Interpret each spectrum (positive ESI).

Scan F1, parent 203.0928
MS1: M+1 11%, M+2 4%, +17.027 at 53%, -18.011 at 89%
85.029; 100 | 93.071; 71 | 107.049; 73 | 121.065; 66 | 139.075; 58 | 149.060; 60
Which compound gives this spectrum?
Tentative composition C9H15O5+. Estimated probability 0.89. tR 4.7 min. Energy setting: 20.
Peak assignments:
149.060 C9H9O2+ (loss of 3 H2O)
139.075 C8H11O2+ (loss of CH2O2 + H2O)
121.065 C8H9O+ (loss of CH6O4)
107.049 C7H7O+ (loss of C2H8O4)
93.071 C7H9+ (loss of C2H6O5)
85.029 C4H5O2+ (loss of C5H10O3)

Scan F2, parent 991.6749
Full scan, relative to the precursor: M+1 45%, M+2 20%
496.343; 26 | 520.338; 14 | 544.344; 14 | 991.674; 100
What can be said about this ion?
Composition C48H101N2O14P2+; not identified further. This scan alone may not settle the call. tR 4.5 min. Energy setting: 20.

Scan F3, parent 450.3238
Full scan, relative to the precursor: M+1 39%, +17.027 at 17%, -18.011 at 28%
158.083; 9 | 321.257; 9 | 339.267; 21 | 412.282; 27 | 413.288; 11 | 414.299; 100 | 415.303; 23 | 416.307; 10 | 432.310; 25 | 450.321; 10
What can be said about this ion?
Glycoursodeoxycholic acid, CC(CCC(=O)NCC(=O)O)C1CCC2C3C(O)CC4CC(O)CCC4(C)C3CCC12C or a close isomer (C26H43NO5, [M+H]+). Class: Steroids and steroid derivatives. This scan alone may not settle the call. Estimated probability 0.93. tR 4.1 min. Energy setting: 20.
Peak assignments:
450.321 C26H44NO5+ precursor
432.310 C26H42NO4+ (loss of H2O)
414.299 C26H40NO3+ (loss of 2 H2O)
339.267 C24H35O+ (loss of C2H9NO4)
321.257 C24H33+ (loss of C2H11NO5)
158.083 C7H12NO3+

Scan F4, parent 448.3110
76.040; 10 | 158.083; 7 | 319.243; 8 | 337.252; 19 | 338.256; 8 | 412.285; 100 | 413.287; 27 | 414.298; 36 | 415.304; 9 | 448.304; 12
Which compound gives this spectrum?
[M+H-H2O]+ of C26H43NO6; a weak lead is glycocholic acid, CC(CCC(=O)NCC(=O)O)C1CCC2C3C(O)CC4CC(O)CCC4(C)C3CC(O)C12C or something close to it. Class: Steroids and steroid derivatives. This scan alone may not settle the call. Estimated probability 0.61. tR 5.1 min. Energy setting: 20.
Peak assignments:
448.304 C26H42NO5+ precursor
412.285 C26H38NO3+ (loss of 2 H2O)
337.252 C24H33O+ (loss of C2H9NO4)
319.243 C24H31+ (loss of C2H11NO5)
158.083 C7H12NO3+
76.040 C2H6NO2+
Possible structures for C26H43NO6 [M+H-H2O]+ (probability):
CC(CCC(=O)NCC(=O)O)C1CCC2C3CC(O)C4CC(O)CCC4(C)C3CC(O)C12C (0.09)
glycocholic acid, CC(CCC(=O)NCC(=O)O)C1CCC2C3C(O)CC4CC(O)CCC4(C)C3CC(O)C12C (0.08)
none of these (0.83)

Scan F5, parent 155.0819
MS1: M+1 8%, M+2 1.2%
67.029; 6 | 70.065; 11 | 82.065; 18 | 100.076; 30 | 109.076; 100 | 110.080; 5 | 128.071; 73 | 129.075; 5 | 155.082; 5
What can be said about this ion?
Likely 1-(cyanomethyl)pyrrolidine-2-carboxylic acid, N#CCN1CCCC1C(=O)O (C7H10N2O2, [M+H]+). Class: Carboxylic acids and derivatives. Estimated probability 0.72. tR 4.3 min. Energy setting: 20.
Peak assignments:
155.082 C7H11N2O2+ precursor
128.071 C6H10NO2+ (loss of HCN)
109.076 C6H9N2+ (loss of CH2O2)
100.076 C5H10NO+ (loss of C2HNO)
82.065 C5H8N+ (loss of C2H3NO2)
70.065 C4H8N+ pyrrolinium (proline/pyrrolidine immonium)
67.029 C3H3N2+ (loss of C4H8O2)
Possible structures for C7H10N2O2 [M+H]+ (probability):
1-(cyanomethyl)pyrrolidine-2-carboxylic acid, N#CCN1CCCC1C(=O)O (0.72)
none of these (0.28)

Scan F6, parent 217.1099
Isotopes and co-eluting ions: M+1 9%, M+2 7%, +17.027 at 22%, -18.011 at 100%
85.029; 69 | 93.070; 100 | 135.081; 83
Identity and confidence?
Tentative composition C10H17O5+. This ion alone may not settle the call. Estimated probability 0.62. tR 4.2 min. Energy setting: 20.
Peak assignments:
135.081 C9H11O+ (loss of CH6O4)
93.070 C7H9+ (loss of C3H8O5)
85.029 C4H5O2+ (loss of C6H12O3)

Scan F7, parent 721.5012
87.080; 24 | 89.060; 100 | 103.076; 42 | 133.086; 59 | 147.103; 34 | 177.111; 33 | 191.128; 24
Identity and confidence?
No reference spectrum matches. Formula candidates: C38H74O10P+, score 0.39; C40H69N2O9+, score 0.17. Low-mass fragments fit 89.060 C4H9O2+. Possible markers: 89.060 (polyethylene glycol unit). The spectrum may be mixed. tR 5.0 min. Energy setting: 20.

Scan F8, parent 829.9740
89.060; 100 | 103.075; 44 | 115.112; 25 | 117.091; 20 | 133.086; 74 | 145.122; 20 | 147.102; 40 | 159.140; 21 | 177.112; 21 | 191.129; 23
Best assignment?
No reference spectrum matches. No formula scored well. Low-mass fragments fit 159.140 C9H19O2+, 89.060 C4H9O2+. Possible markers: 89.060 (polyethylene glycol unit). The spectrum may be mixed. tR 4.3 min. Energy setting: 20.

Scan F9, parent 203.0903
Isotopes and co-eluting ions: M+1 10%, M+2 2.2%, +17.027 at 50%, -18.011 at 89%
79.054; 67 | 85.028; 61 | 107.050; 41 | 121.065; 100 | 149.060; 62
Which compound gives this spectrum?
Tentative composition C9H15O5+. This ion alone may not settle the call. Estimated probability 0.88. tR 4.8 min. Energy setting: 20.
Peak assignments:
149.060 C9H9O2+ (loss of 3 H2O)
121.065 C8H9O+ (loss of CH6O4)
107.050 C7H7O+ (loss of C2H8O4)
85.028 C4H5O2+ (loss of C5H10O3)
79.054 C6H7+ (loss of C3H8O5)

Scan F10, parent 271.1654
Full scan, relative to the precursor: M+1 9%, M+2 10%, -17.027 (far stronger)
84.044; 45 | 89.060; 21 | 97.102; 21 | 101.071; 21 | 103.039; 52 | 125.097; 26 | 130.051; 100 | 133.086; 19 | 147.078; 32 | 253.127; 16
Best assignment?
A weak lead: FA 8:1 amide of glutamine, C13H22N2O4, [M+H]+. Estimated probability 0.55. tR 5.1 min. Energy setting: 20.
Peak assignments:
147.078 C5H11N2O3+ (loss of C8H12O)
133.086 C6H13O3+ (loss of C7H10N2O)
130.051 C5H8NO3+ (loss of C8H15NO)
125.097 C8H13O+ (loss of C5H10N2O3)
103.039 C4H7O3+ (loss of C9H16N2O)
101.071 C4H9N2O+ (loss of C9H14O3)
97.102 C7H13+ (loss of C6H10N2O4)
89.060 C4H9O2+ (loss of C9H14N2O2)
84.044 C4H6NO+ (loss of C9H17NO3)

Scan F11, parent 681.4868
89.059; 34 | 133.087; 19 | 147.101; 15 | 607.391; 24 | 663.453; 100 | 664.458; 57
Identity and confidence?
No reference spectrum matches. Formula candidates: C34H69N2O11+, score 0.10. Precursor loses NH3 to 664.458. Low-mass fragments fit 89.059 C4H9O2+. Possible markers: 89.059 (polyethylene glycol unit). tR 5.1 min. Energy setting: 20.

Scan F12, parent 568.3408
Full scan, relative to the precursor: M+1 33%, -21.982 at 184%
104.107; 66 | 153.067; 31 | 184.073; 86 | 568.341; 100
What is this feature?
A weak lead: LPC 22:6, C30H50NO7P, [M+H]+. Estimated probability 0.68. tR 4.4 min. Energy setting: 20.
Peak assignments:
568.341 C30H51NO7P+ precursor
184.073 C5H15NO4P+
153.067 C5H14O3P+
104.107 C5H14NO+

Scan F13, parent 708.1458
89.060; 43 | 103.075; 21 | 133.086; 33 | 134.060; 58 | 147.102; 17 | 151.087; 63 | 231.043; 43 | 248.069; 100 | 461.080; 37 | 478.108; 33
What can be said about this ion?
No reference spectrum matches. No formula scored well. Low-mass fragments fit 89.060 C4H9O2+. Possible markers: 89.060 (polyethylene glycol unit). The spectrum may be mixed. tR 4.2 min. Energy setting: 20.

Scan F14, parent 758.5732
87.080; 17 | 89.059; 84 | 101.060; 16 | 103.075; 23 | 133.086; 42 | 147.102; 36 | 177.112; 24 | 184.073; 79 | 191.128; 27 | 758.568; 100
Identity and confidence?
Tentative composition C42H81NO8P+. Estimated probability 0.69. The spectrum may be mixed. tR 4.1 min. Energy setting: 20.
Peak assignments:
758.568 C42H81NO8P+ precursor
191.128 C9H19O4+
184.073 C5H15NO4P+
147.102 C7H15O3+
103.075 C5H11O2+
101.060 C5H9O2+
87.080 C5H11O+

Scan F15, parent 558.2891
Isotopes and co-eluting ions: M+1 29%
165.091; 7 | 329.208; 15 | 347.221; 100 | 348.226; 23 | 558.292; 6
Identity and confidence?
C27H44NO11+; most likely C27H40O11 as [M+NH4]+. No structure assigned. This scan alone may not settle the call. Estimated probability 0.90. tR 5.0 min. Energy setting: 20.
Peak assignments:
558.292 C27H44NO11+ precursor
347.221 C21H31O4+
165.091 C10H13O2+

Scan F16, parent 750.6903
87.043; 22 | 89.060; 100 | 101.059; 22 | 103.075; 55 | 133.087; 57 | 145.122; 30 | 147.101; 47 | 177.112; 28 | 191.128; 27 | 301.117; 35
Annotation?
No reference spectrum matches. No formula scored well. Low-mass fragments fit 89.060 C4H9O2+, 87.043 C4H7O2+. Possible markers: 89.060 (polyethylene glycol unit). The spectrum may be mixed. tR 5.0 min. Energy setting: 20.

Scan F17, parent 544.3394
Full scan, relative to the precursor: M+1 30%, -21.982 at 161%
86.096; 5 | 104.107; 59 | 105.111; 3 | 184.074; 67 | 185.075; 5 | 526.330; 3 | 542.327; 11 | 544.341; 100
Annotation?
Likely the lipid LPC 20:4 (C28H50NO7P, [M+H]+). Estimated probability 0.87. tR 4.4 min. Energy setting: 20.
Peak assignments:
544.341 C28H51NO7P+ precursor
526.330 C28H49NO6P+ (loss of H2O)
184.074 C5H15NO4P+
104.107 C5H14NO+
86.096 C5H12N+

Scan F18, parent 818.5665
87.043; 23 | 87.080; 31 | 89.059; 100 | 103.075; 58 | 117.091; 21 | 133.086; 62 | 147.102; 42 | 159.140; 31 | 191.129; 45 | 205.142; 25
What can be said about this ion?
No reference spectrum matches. No formula scored well. Low-mass fragments fit 89.059 C4H9O2+, 87.043 C4H7O2+. Possible markers: 89.059 (polyethylene glycol unit). The spectrum may be mixed. tR 4.1 min. Energy setting: 20.

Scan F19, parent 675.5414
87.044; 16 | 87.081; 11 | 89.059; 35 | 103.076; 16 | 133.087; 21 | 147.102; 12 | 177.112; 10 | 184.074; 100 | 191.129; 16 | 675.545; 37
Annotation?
Likely the lipid SM 32:1;O2 (C37H75N2O6P, [M+H]+). Estimated probability 0.77. The spectrum may be mixed. tR 4.4 min. Energy setting: 20.
Peak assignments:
675.545 C37H76N2O6P+ precursor
184.074 C5H15NO4P+
147.102 C7H15O3+
103.076 C5H11O2+
87.081 C5H11O+
87.044 C4H7O2+

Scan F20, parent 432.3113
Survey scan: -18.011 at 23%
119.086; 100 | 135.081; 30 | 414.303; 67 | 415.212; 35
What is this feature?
C26H42NO4+; most likely C26H41NO4 as [M+H]+. No structure assigned. Estimated probability 0.74. tR 4.2 min. Energy setting: 20.
Peak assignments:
414.303 C26H40NO3+ (loss of H2O)
135.081 C9H11O+
119.086 C9H11+

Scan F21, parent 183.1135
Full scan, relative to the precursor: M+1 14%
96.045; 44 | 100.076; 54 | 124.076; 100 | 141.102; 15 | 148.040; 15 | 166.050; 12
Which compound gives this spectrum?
C9H15N2O2+; most likely C9H14N2O2 as [M+H]+. No structure assigned. Estimated probability 0.70. tR 4.4 min. Energy setting: 20.
Peak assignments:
141.102 C7H13N2O+ (loss of C2H2O)
124.076 C7H10NO+ (loss of C2H5NO)
100.076 C5H10NO+ (loss of C4H5NO)
96.045 C5H6NO+ (loss of C4H9NO)
Possible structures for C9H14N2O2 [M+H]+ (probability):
CC(=O)NCCCN1CC=CC1=O (in silico) (0.14)
none of these (0.86)

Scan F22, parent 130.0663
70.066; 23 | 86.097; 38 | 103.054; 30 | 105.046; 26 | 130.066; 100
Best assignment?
Composition C9H8N+; not identified further. Possibly formed in the source. tR 4.6 min. Energy setting: 20.

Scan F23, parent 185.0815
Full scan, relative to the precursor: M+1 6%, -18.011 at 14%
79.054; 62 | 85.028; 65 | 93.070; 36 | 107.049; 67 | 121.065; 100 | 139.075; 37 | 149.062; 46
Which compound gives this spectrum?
C9H13O4+; most likely C9H12O4 as [M+H]+. No structure assigned. Estimated probability 0.85. tR 4.7 min. Energy setting: 20.
Peak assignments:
149.062 C9H9O2+ (loss of 2 H2O)
139.075 C8H11O2+ (loss of CH2O2)
121.065 C8H9O+ (loss of CH2O2 + H2O)
107.049 C7H7O+ (loss of C2H6O3)
93.070 C7H9+ (loss of C2H4O4)
85.028 C4H5O2+ (loss of C5H8O2)
79.054 C6H7+ (loss of C3H6O4)

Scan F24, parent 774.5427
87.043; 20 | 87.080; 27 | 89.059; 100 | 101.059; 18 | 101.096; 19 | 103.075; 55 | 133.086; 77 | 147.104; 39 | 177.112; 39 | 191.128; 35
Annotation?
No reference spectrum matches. No formula scored well. Low-mass fragments fit 89.059 C4H9O2+, 87.043 C4H7O2+. Possible markers: 89.059 (polyethylene glycol unit). The spectrum may be mixed. tR 4.3 min. Energy setting: 20.

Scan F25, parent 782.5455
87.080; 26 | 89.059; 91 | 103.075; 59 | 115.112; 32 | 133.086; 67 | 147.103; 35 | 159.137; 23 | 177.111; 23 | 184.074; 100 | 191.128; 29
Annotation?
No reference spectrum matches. No formula scored well. Low-mass fragments fit 89.059 C4H9O2+. Possible markers: 89.059 (polyethylene glycol unit). The spectrum may be mixed. tR 4.2 min. Energy setting: 20.

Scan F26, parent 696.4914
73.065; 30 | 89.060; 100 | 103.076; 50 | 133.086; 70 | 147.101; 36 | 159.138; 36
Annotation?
Tentative composition C35H70NO12+. This spectrum alone may not be enough to confirm it. Estimated probability 0.57. The spectrum may be mixed. tR 5.0 min. Energy setting: 20.
Peak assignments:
159.138 C9H19O2+
147.101 C7H15O3+
133.086 C6H13O3+
103.076 C5H11O2+
89.060 C4H9O2+
73.065 C4H9O+

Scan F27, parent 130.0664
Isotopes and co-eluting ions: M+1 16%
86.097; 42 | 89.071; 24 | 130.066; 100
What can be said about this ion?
Composition C9H8N+; not identified further. Possibly formed in the source. tR 4.7 min. Energy setting: 20.

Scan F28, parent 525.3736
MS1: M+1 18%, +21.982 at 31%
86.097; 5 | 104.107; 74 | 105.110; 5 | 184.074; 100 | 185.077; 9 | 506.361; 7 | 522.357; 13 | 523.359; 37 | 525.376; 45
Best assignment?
Composition C26H55NO7P+; not identified further. Class: Glycerophospholipids. The selected precursor is its M+1 isotope peak. Estimated probability 0.98. tR 4.4 min. Energy setting: 20.

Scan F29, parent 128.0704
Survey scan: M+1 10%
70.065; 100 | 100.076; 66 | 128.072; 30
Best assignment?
Composition C6H10NO2+; not identified further. Possibly formed in the source. Estimated probability 0.99. tR 4.1 min. Energy setting: 20.
Peak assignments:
128.072 C6H10NO2+ precursor
100.076 C5H10NO+ (loss of CO)
70.065 C4H8N+ (loss of C2H2O2)

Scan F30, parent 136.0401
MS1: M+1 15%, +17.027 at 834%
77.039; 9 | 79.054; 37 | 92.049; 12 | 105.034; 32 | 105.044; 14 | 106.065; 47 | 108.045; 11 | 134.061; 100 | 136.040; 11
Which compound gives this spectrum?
Tentative composition C7H6NO2+. This scan alone may not settle the call. Some main peaks are unassigned, so the spectrum may be mixed. tR 4.4 min. Energy setting: 20.

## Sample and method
Organism: Homo sapiens
Acquired on: Bruker Impact II QqTOF
Study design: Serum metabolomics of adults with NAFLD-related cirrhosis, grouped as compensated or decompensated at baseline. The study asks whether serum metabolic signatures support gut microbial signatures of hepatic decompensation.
Material: serum
Clinical group: compensated NAFLD-related cirrhosis
Method: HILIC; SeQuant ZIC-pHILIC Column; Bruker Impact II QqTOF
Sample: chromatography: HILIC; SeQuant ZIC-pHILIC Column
Title: Cirrhosis-related metabolomics study
Accession: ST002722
